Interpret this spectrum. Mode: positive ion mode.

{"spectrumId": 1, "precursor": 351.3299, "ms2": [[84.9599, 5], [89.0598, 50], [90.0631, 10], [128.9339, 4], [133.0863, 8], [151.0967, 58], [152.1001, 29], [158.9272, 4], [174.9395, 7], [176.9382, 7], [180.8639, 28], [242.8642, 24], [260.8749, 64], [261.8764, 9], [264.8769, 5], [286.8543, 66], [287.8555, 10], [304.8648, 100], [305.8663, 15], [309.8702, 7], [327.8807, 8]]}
No confident match or formula.

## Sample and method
Acquired on: Q Exactive
Study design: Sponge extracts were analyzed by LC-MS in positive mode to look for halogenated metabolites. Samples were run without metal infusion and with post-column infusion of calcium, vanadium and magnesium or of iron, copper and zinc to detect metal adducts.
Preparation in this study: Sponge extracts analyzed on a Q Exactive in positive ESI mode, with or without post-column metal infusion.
Method: positive mode, Fe/Cu/Zn infusion
Run type: pooled QC
Data set: 06102022 QE pos-mode
